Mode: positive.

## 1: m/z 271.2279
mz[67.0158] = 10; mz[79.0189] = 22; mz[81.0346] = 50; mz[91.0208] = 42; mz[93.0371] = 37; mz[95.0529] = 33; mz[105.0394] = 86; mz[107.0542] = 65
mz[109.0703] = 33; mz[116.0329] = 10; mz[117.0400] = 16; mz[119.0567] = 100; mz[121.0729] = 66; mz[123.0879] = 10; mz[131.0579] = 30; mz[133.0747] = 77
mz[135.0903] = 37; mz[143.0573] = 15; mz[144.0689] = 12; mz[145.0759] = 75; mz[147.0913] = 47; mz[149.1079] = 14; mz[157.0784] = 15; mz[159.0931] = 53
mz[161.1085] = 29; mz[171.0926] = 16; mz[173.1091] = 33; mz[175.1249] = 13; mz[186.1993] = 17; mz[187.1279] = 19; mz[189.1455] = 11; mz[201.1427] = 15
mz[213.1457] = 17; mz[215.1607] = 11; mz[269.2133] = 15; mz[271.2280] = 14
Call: Formula: undetermined. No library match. Retention time: 568 s.

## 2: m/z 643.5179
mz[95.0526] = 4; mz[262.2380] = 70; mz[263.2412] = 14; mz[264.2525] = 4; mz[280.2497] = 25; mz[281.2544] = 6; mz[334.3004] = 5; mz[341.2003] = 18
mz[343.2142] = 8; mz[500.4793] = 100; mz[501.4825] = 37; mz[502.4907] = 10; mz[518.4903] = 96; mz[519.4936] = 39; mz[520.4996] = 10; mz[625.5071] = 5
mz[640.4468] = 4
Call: Best ion formula, uncertain: C36H72N2O5P+. This ion alone may not settle the call. Retention time: 569 s.

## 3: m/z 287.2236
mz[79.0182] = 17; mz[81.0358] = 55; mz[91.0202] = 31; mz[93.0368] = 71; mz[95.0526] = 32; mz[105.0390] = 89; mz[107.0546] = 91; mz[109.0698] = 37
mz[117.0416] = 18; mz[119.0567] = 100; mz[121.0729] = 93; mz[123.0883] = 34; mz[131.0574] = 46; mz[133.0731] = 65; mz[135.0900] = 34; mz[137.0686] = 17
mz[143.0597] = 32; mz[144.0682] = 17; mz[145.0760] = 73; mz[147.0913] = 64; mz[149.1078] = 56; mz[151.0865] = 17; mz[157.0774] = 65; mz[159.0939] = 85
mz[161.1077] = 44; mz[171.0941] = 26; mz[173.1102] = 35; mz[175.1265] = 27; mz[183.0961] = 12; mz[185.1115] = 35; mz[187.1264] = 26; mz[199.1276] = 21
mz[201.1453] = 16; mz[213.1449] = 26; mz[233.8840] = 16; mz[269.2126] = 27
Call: Losses from the precursor: H2O to 269.2126. Fragments with one fitting formula: 149.1078 C9H13N2+, 145.0760 C9H9N2+, 79.0182 C5H3O+. Formula: undetermined. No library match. Retention time: 570 s.

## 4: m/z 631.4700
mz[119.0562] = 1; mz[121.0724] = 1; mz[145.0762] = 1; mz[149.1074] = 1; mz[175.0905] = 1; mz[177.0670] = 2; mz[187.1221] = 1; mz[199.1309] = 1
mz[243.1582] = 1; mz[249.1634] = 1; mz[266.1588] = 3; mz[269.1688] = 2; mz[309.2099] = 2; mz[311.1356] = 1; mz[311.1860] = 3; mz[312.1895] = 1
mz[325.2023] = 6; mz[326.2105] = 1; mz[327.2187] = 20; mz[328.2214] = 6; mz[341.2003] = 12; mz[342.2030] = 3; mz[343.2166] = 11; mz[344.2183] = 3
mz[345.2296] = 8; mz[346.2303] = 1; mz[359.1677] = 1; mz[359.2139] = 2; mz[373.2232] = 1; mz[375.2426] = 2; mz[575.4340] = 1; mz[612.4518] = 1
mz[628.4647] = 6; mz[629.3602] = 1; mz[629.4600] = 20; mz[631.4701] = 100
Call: Fragments with one fitting formula: 149.1074 C9H13N2+, 145.0762 C9H9N2+. Formula: undetermined. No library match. Retention time: 574 s.

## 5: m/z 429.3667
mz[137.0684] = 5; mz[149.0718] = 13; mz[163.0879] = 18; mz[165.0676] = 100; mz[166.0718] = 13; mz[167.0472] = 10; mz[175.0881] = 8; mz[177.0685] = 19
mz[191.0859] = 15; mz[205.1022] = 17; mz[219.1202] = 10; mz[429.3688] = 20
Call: Formula: undetermined. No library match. Retention time: 589 s.

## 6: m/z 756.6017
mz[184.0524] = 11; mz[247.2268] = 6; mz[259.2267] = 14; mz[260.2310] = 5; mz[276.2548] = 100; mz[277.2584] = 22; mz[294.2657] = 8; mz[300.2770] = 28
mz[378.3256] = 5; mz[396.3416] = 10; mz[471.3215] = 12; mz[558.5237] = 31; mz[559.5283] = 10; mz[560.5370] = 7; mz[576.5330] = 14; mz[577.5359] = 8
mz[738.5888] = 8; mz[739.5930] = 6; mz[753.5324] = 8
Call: Best ion formula, uncertain: C43H82NO9+. A better scan would help confirm this. Retention time: 594 s.

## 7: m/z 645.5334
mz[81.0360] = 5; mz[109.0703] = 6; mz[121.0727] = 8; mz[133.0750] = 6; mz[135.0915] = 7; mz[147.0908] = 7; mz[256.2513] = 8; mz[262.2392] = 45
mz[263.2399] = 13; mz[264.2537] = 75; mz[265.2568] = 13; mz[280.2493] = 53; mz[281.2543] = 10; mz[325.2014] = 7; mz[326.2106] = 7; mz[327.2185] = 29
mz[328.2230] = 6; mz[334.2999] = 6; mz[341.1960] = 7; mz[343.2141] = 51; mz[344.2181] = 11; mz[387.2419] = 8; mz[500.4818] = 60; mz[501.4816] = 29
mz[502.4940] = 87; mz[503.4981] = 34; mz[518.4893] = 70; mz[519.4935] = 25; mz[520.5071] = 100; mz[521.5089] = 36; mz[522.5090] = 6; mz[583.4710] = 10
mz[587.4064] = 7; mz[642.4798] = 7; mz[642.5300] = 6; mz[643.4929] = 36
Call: Formula: undetermined. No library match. Retention time: 598 s.

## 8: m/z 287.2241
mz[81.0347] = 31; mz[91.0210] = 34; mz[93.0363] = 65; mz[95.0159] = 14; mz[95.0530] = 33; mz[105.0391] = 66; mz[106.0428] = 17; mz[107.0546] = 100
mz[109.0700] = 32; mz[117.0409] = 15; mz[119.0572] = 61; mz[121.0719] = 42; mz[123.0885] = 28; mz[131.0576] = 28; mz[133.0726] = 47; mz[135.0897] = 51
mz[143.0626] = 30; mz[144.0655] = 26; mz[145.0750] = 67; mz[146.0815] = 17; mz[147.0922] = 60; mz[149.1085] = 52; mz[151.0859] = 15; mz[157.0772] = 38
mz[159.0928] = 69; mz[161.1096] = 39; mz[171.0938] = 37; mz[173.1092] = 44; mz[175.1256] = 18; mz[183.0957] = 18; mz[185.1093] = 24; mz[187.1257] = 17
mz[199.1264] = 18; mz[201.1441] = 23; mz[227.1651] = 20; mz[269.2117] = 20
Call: Formula: undetermined. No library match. Retention time: 601 s.

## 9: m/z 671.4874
mz[315.2202] = 5; mz[355.2158] = 100; mz[356.2203] = 19; mz[611.4643] = 99 C37H64NaO5+ (loss of C2H4O2); mz[612.4720] = 44 C37H65NaO5+•; mz[613.4918] = 11; mz[671.4873] = 39 C39H68NaO7+ precursor
Call: Best ion formula, uncertain: C39H68NaO7+. (p = 0.53). Retention time: 602 s.

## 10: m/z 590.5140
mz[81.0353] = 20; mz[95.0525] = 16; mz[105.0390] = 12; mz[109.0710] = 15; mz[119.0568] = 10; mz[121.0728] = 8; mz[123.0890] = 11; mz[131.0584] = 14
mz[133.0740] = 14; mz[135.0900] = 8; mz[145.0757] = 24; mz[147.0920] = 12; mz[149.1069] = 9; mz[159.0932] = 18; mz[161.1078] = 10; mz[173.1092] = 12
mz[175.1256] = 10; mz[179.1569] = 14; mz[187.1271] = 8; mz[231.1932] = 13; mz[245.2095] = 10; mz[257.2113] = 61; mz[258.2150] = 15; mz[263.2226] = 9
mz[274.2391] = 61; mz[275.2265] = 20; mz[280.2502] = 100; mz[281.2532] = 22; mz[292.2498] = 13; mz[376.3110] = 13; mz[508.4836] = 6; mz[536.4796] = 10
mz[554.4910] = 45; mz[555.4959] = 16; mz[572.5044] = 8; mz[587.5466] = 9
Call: Losses from the precursor: 2 H2O to 554.4910. Fragments with one fitting formula: 149.1069 C9H13N2+, 145.0757 C9H9N2+. Formula: undetermined. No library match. Retention time: 602 s.

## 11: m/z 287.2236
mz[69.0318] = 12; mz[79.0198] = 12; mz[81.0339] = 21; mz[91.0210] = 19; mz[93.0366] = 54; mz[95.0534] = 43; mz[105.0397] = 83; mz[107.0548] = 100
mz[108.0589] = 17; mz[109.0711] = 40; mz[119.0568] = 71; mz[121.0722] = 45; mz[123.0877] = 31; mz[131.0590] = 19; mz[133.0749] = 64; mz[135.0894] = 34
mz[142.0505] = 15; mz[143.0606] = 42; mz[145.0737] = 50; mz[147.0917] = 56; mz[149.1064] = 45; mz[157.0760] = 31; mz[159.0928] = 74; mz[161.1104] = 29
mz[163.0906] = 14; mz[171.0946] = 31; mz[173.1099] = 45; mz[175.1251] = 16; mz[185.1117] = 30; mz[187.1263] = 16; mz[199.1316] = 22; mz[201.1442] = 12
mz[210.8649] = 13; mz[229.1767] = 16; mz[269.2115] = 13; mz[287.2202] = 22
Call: Losses from the precursor: H2O to 269.2115. Fragments with one fitting formula: 143.0606 C9H7N2+, 81.0339 C5H5O+. Formula: undetermined. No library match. Retention time: 605 s.

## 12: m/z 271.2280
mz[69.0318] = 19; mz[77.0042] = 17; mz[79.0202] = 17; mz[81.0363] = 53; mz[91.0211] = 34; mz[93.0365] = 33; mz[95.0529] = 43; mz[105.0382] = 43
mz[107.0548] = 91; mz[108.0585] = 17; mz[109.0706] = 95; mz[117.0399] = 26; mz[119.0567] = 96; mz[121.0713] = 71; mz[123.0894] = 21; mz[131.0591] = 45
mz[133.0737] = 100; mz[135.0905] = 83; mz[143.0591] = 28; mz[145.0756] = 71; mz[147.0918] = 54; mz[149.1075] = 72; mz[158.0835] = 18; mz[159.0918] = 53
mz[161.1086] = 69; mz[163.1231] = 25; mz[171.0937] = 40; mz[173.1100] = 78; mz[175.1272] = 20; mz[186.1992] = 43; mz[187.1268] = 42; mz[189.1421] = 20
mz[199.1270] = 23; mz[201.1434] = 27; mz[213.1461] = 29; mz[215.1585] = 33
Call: Formula: undetermined. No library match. Retention time: 608 s.

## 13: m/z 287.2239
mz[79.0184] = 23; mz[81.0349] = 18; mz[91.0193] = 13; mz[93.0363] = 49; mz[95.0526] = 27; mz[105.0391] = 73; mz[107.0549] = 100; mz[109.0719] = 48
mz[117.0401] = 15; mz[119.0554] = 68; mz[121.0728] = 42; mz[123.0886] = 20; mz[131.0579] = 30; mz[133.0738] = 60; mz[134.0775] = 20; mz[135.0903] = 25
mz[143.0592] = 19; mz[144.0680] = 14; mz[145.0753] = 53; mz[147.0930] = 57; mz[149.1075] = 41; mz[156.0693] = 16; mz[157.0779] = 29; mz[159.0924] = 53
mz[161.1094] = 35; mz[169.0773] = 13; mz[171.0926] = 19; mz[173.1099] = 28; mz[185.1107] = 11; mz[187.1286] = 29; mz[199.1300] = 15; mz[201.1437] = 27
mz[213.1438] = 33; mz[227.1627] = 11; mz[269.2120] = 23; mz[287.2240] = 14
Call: Losses from the precursor: H2O to 269.2120. Fragments with one fitting formula: 149.1075 C9H13N2+, 79.0184 C5H3O+. Formula: undetermined. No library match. Retention time: 609 s.

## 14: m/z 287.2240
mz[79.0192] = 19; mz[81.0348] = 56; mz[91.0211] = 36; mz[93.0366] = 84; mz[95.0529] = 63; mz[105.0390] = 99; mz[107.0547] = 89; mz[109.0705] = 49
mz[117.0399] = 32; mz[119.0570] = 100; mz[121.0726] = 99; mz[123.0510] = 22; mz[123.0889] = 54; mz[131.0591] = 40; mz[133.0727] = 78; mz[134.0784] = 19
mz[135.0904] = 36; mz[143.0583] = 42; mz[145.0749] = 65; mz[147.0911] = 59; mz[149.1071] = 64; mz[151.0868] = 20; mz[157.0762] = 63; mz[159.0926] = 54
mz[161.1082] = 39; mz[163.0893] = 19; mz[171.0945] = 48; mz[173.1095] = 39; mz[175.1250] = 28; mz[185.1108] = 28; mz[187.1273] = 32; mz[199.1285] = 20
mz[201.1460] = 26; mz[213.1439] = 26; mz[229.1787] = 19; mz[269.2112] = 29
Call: Fragments with one fitting formula: 149.1071 C9H13N2+. Formula: undetermined. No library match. Retention time: 611 s.

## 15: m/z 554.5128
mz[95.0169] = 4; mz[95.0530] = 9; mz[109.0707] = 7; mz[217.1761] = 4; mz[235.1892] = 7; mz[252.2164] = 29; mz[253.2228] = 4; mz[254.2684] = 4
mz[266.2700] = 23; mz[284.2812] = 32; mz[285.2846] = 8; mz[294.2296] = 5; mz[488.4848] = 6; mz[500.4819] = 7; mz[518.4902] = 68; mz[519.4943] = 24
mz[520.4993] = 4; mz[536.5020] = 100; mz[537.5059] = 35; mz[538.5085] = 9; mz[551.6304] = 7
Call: Losses from the precursor: H2O to 536.5020, 2 H2O to 518.4902. Formula: undetermined. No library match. Retention time: 612 s.

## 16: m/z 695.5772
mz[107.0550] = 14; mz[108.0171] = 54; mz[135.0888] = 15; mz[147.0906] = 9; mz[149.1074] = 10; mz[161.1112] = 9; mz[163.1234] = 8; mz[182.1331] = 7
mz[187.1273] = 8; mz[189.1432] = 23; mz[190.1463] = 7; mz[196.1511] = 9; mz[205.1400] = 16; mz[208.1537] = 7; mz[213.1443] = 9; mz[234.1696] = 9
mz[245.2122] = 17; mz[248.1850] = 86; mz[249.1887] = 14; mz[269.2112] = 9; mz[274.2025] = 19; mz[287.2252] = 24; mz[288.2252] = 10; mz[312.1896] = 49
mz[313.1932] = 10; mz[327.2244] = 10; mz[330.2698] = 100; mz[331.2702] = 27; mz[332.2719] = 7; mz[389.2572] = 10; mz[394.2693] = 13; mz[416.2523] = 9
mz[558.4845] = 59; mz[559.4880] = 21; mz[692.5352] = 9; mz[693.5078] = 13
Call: Fragments with one fitting formula: 163.1234 C10H15N2+, 149.1074 C9H13N2+. Formula: undetermined. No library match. Retention time: 616 s.

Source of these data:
Source: Sarcophyton trocheliophorum
Acquired on: maXis
Method: C18 reverse phase, ESI positive, maXis
Latitude and longitude as deposited: 7.54 N, 134.47 E
Material: soft coral tissue, dried
Extract: dichloromethane-methanol (1:1)
Project: Sarcophyton coral samples from Palau
Tags: coral
